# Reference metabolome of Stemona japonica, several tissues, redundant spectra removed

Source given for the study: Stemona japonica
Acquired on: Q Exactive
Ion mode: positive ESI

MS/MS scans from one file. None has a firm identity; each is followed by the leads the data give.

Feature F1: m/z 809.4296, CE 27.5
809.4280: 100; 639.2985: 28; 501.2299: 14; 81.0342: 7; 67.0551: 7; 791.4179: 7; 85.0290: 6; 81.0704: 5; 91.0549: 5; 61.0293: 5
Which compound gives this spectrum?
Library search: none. No confident formula. Precursor loses H2O to 791.4179. Small ions: 91.0549 C7H7+, 85.0290 C4H5O2+, 81.0704 C6H9+.

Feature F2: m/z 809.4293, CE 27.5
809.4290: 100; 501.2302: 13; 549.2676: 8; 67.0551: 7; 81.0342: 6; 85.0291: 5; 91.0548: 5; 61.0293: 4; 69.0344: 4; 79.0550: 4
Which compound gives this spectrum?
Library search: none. No confident formula. Small ions: 91.0548 C7H7+.

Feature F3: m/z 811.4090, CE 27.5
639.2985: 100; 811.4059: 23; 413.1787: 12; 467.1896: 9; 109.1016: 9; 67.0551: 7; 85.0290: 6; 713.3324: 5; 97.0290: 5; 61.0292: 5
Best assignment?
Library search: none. No confident formula. Small ions: 109.1016 C8H13+, 85.0290 C4H5O2+.

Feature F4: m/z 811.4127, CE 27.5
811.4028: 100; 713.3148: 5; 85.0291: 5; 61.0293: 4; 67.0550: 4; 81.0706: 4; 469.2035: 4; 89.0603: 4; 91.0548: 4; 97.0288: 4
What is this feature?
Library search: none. No confident formula. Small ions: 97.0288 C5H5O2+, 91.0548 C7H7+, 89.0603 C4H9O2+.

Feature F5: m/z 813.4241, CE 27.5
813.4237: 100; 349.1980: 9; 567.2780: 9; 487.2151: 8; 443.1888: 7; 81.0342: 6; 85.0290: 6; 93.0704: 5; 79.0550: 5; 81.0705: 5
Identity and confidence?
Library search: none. No confident formula. Small ions: 93.0704 C7H9+, 85.0290 C4H5O2+.

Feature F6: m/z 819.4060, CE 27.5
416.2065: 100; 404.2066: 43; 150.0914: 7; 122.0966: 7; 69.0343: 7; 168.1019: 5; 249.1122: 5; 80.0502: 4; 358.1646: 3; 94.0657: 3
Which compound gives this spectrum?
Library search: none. No confident formula. Small ions: 150.0914 C9H12NO+, 122.0966 C8H12N+.

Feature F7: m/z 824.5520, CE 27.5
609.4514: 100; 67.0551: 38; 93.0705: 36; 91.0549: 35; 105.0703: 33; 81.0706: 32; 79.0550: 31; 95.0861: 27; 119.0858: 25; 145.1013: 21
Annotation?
Ion formula probably C45H78NO12+. Estimated probability 0.51.

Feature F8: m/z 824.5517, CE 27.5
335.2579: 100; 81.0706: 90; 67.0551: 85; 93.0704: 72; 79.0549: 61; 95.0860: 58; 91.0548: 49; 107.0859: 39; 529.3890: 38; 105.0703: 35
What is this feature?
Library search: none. No confident formula. Small ions: 107.0859 C8H11+, 105.0703 C8H9+, 95.0860 C7H11+, 93.0704 C7H9+, 91.0548 C7H7+.

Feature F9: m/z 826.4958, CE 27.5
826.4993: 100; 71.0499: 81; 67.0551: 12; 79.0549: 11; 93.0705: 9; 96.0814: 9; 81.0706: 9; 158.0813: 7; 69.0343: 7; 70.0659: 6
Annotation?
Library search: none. No confident formula. Small ions: 158.0813 C7H12NO3+, 96.0814 C6H10N+, 93.0705 C7H9+.

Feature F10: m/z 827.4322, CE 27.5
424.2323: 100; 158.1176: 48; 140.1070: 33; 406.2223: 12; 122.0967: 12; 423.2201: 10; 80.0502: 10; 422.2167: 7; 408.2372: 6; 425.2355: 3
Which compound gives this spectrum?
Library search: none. No confident formula. Small ions: 158.1176 C8H16NO2+, 140.1070 C8H14NO+, 122.0967 C8H12N+.

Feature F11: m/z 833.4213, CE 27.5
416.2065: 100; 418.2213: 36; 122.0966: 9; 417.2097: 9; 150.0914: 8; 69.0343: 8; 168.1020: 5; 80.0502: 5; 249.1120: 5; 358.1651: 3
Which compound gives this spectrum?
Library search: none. No confident formula. Small ions: 150.0914 C9H12NO+, 122.0966 C8H12N+.

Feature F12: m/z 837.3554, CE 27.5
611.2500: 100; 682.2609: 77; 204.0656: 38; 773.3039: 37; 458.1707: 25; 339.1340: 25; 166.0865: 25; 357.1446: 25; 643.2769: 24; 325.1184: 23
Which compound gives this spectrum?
Main product ions: 682.2609 C34H40N3O12+, 204.0656 C11H10NO3+. Ion C42H53N4O14+, likely [M+H]+ of C42H52N4O14; structure open. Estimated probability 0.87.

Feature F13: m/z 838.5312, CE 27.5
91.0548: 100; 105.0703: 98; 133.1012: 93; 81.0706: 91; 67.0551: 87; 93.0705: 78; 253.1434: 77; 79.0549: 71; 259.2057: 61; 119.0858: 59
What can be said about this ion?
Ion formula probably C45H76NO13+. Estimated probability 0.56.

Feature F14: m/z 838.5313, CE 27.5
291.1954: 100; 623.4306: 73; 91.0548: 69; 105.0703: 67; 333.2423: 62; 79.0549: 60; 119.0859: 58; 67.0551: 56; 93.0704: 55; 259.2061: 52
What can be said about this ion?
Ion formula probably C45H76NO13+. Estimated probability 0.56.

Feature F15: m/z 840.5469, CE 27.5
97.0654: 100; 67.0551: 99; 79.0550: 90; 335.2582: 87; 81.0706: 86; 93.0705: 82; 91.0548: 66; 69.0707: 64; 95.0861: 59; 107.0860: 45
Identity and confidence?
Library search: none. No confident formula. Small ions: 107.0860 C8H11+, 97.0654 C6H9O+, 95.0861 C7H11+, 93.0705 C7H9+, 91.0548 C7H7+.

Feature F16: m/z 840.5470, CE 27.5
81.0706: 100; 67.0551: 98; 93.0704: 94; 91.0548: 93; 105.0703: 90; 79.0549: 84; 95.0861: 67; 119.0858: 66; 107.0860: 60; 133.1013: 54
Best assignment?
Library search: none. No confident formula. Small ions: 133.1013 C10H13+, 119.0858 C9H11+, 107.0860 C8H11+, 105.0703 C8H9+, 95.0861 C7H11+, 93.0704 C7H9+, 91.0548 C7H7+.

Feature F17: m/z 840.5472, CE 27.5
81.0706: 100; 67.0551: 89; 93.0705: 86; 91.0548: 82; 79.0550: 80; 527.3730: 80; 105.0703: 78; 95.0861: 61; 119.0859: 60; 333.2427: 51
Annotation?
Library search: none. No confident formula. Small ions: 119.0859 C9H11+, 105.0703 C8H9+, 95.0861 C7H11+, 93.0705 C7H9+, 91.0548 C7H7+.

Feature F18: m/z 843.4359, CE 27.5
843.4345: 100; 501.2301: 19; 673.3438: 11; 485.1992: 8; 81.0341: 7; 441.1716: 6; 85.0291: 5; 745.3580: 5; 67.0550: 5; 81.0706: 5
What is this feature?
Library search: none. No confident formula. Small ions: 81.0341 C5H5O+.

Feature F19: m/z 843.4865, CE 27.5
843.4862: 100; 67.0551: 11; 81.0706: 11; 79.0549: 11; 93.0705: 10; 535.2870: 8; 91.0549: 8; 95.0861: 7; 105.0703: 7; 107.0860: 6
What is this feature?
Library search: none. No confident formula. Small ions: 107.0860 C8H11+, 105.0703 C8H9+, 95.0861 C7H11+, 91.0549 C7H7+.

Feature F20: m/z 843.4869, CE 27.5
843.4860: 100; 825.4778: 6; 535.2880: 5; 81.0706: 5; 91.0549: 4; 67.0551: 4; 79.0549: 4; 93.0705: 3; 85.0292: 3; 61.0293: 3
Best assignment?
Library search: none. No confident formula. Precursor loses H2O to 825.4778. Small ions: 93.0705 C7H9+.

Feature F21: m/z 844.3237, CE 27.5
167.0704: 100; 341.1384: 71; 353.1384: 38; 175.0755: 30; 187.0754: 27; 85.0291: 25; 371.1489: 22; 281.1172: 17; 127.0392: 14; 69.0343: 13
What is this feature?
Ion formula probably C38H54NO20+. Estimated probability 0.84.

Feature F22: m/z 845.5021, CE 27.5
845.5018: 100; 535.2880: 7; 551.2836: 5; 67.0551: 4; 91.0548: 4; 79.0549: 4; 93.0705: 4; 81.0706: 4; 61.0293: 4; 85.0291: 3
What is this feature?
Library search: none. No confident formula. Small ions: 93.0705 C7H9+, 91.0548 C7H7+.

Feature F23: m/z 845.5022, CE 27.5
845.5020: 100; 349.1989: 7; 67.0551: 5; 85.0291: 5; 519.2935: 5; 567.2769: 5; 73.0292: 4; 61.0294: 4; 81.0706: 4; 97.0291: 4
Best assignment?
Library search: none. No confident formula.

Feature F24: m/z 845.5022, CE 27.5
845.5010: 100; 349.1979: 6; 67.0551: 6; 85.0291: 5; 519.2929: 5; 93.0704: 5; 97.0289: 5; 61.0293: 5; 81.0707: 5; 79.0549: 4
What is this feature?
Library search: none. No confident formula. Small ions: 97.0289 C5H5O2+, 93.0704 C7H9+.

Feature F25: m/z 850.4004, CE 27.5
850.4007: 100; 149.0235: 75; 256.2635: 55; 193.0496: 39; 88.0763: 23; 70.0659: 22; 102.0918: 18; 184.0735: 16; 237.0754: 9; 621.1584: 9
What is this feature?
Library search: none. No confident formula. Small ions: 102.0918 C5H12NO+, 88.0763 C4H10NO+.

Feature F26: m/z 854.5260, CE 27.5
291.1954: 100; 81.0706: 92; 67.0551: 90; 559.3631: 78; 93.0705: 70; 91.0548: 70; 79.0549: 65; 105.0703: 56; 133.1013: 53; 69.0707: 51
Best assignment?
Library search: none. No confident formula. Small ions: 133.1013 C10H13+, 105.0703 C8H9+, 93.0705 C7H9+, 91.0548 C7H7+.

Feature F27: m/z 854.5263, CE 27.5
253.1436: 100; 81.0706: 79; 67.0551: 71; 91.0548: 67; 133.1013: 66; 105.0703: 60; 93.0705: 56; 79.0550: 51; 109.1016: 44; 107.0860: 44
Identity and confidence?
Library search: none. No confident formula. Small ions: 133.1013 C10H13+, 109.1016 C8H13+, 107.0860 C8H11+, 105.0703 C8H9+, 93.0705 C7H9+, 91.0548 C7H7+.

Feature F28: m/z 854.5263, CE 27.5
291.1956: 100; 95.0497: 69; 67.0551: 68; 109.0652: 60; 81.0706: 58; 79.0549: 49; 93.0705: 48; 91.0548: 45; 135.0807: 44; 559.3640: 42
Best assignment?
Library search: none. No confident formula. Small ions: 135.0807 C9H11O+, 109.0652 C7H9O+, 95.0497 C6H7O+, 93.0705 C7H9+, 91.0548 C7H7+.

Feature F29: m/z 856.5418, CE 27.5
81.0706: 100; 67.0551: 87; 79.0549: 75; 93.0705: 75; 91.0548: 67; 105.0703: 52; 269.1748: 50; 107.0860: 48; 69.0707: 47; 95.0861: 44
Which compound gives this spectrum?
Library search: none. No confident formula. Small ions: 107.0860 C8H11+, 105.0703 C8H9+, 95.0861 C7H11+, 93.0705 C7H9+, 91.0548 C7H7+.

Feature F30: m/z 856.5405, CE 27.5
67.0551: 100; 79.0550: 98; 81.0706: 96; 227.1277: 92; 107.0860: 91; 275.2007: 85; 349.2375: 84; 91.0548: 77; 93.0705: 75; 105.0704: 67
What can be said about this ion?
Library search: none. No confident formula. Small ions: 107.0860 C8H11+, 105.0704 C8H9+, 93.0705 C7H9+, 91.0548 C7H7+.

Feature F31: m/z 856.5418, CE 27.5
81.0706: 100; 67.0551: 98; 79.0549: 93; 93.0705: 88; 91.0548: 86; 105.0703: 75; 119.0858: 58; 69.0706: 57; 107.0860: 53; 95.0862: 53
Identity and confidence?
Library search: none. No confident formula. Small ions: 119.0858 C9H11+, 107.0860 C8H11+, 105.0703 C8H9+, 93.0705 C7H9+, 91.0548 C7H7+.

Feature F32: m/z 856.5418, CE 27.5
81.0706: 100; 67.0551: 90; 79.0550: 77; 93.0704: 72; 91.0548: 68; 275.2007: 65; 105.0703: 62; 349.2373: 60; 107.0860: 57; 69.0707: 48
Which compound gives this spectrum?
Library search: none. No confident formula. Small ions: 107.0860 C8H11+, 105.0703 C8H9+, 93.0704 C7H9+, 91.0548 C7H7+.

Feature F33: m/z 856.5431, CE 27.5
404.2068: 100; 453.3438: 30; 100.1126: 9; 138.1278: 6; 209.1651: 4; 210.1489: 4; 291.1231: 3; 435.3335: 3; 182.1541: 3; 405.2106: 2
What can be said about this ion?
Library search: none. No confident formula. Small ions: 138.1278 C9H16N+, 100.1126 C6H14N+.

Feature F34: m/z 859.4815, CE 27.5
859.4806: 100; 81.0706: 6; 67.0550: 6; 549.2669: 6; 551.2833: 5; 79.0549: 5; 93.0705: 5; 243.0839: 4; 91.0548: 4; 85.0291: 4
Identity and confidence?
Ion formula probably C45H72NaO14+. Estimated probability 0.65.
